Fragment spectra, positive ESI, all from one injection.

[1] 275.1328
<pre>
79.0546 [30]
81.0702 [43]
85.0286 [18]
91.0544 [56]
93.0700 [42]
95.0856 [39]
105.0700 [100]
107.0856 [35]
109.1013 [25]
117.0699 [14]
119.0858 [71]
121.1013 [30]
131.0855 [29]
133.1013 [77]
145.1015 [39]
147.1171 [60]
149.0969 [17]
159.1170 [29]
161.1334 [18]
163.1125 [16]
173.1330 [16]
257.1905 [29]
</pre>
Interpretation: Fragments with one fitting formula: 173.1330 C13H17+, 161.1334 C12H17+, 159.1170 C12H15+, 147.1171 C11H15+, 145.1015 C11H13+, 133.1013 C10H13+, 131.0855 C10H11+, 121.1013 C9H13+, 119.0858 C9H11+, 117.0699 C9H9+, 109.1013 C8H13+, 107.0856 C8H11+, 105.0700 C8H9+, 95.0856 C7H11+, 93.0700 C7H9+, 91.0544 C7H7+, 85.0286 C4H5O2+, 81.0702 C6H9+, 79.0546 C6H7+. Often a marker: 91.0544 (benzyl or tropylium); isomers are possible. Ranked ion formulas (unconfirmed): C14H19N4S+ (score 0.30, explains 86%). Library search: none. Retention 10.1 min.

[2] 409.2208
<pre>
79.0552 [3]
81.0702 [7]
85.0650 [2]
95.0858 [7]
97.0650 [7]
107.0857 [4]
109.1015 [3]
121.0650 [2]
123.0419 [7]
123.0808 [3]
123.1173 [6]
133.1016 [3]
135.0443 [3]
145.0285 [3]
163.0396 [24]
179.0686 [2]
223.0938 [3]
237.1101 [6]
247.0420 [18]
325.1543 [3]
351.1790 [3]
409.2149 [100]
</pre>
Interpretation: Fragments with one fitting formula: 133.1016 C10H13+, 123.1173 C9H15+, 123.0808 C8H11O+, 121.0650 C8H9O+, 109.1015 C8H13+, 107.0857 C8H11+, 97.0650 C6H9O+, 95.0858 C7H11+, 85.0650 C5H9O+, 81.0702 C6H9+. No formula scored well. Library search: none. Retention 10.1 min.

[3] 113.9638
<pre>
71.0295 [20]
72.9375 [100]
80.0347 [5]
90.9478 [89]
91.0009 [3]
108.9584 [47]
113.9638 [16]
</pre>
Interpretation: Reads as iron adduct ion (FeC2H4NO+). Retention 10.1 min.

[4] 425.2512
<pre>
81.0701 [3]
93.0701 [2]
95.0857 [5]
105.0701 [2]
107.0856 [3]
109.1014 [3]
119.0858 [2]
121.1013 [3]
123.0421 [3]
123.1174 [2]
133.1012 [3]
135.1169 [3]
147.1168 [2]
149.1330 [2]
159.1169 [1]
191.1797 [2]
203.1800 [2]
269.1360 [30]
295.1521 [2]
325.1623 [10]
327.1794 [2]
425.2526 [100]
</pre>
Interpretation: Likely formula C21H38O7 ([M+Na]+, ion C21H38NaO7+). Retention 10.2 min.
Peak formulas, by exact mass: 425.2526 = C21H38NaO7+ precursor | 325.1623 = C15H26NaO6+ | 295.1521 = C14H24NaO5+ | 269.1360 = C12H22NaO5+ | 203.1800 = C15H23+ | 191.1797 = C14H23+ | 159.1169 = C12H15+ | 149.1330 = C11H17+ | 147.1168 = C11H15+ | 135.1169 = C10H15+ | 133.1012 = C10H13+ | 123.1174 = C9H15+ | 123.0421 = C5H8NaO2+ | 121.1013 = C9H13+ | 119.0858 = C9H11+ | 109.1014 = C8H13+ | 107.0856 = C8H11+ | 105.0701 = C8H9+ | 95.0857 = C7H11+ | 93.0701 = C7H9+ | 81.0701 = C6H9+

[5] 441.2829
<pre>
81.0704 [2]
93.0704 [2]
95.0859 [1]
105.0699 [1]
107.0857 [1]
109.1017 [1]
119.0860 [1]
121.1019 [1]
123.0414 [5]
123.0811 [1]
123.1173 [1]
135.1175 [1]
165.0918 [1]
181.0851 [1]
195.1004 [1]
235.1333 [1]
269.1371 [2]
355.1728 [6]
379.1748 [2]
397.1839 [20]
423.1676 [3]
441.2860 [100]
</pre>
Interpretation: Fragments with one fitting formula: 165.0918 C10H13O2+, 135.1175 C10H15+, 123.1173 C9H15+, 121.1019 C9H13+, 109.1017 C8H13+, 107.0857 C8H11+, 95.0859 C7H11+, 93.0704 C7H9+, 81.0704 C6H9+. No formula scored well. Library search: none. Retention 10.1 min.

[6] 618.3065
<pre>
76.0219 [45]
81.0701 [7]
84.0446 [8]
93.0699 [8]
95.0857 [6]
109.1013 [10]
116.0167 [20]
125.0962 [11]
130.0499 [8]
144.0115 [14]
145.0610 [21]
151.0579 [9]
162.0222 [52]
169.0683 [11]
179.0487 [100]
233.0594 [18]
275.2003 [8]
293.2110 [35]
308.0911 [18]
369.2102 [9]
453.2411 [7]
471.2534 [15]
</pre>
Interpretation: Tentative composition C28H48N3O10S+. Retention 10.2 min.
Peak formulas, by exact mass: 471.2534 = C23H39N2O6S+ | 369.2102 = C20H33O4S+ | 293.2110 = C18H29O3+ | 275.2003 = C18H27O2+ | 169.0683 = C9H13OS+ | 162.0222 = C5H8NO3S+ | 151.0579 = C9H11S+ | 145.0610 = C5H9N2O3+ | 144.0115 = C5H6NO2S+ | 130.0499 = C5H8NO3+ | 125.0962 = C8H13O+ | 116.0167 = C4H6NOS+ | 109.1013 = C8H13+ | 95.0857 = C7H11+ | 93.0699 = C7H9+ | 84.0446 = C4H6NO+ | 81.0701 = C6H9+ | 76.0219 = C2H6NS+

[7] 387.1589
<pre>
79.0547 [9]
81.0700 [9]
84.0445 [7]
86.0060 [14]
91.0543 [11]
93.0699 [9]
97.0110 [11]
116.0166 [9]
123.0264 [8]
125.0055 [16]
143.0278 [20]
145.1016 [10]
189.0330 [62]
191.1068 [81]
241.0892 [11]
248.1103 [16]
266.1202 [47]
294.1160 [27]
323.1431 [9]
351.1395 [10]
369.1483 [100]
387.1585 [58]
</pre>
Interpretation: Tentative composition C17H27N2O6S+. Retention 10.2 min.
Peak formulas, by exact mass: 387.1585 = C17H27N2O6S+ precursor | 369.1483 = C17H25N2O5S+ loss of H2O | 351.1395 = C17H23N2O4S+ loss of 2 H2O | 323.1431 = C16H23N2O3S+ loss of CH2O2 + H2O | 294.1160 = C15H20NO3S+ loss of C2H7NO3 | 266.1202 = C14H20NO2S+ | 248.1103 = C14H18NOS+ | 241.0892 = C12H17O3S+ | 191.1068 = C12H15O2+ | 145.1016 = C11H13+ | 143.0278 = C5H7N2OS+ | 125.0055 = C6H5OS+ | 123.0264 = C7H7S+ | 116.0166 = C4H6NOS+ | 97.0110 = C5H5S+ | 93.0699 = C7H9+ | 91.0543 = C7H7+ | 86.0060 = C3H4NS+ | 84.0445 = C4H6NO+ | 81.0700 = C6H9+ | 79.0547 = C6H7+

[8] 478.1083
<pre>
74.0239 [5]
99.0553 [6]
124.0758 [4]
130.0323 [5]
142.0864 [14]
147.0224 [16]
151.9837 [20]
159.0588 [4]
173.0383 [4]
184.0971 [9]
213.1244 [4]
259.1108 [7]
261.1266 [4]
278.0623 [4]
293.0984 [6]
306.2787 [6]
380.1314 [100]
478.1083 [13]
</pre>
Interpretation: Neutral losses: H3PO4 to 380.1314. Fragments with one fitting formula: 142.0864 C7H12NO2+, 99.0553 C4H7N2O+. No formula scored well. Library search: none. Retention 10.2 min.

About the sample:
Study organism: Solanum lycopersicum
Acquired on: Q Exactive
Sample: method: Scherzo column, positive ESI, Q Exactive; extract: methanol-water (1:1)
Project: Tomato Endophyte Positive Mode
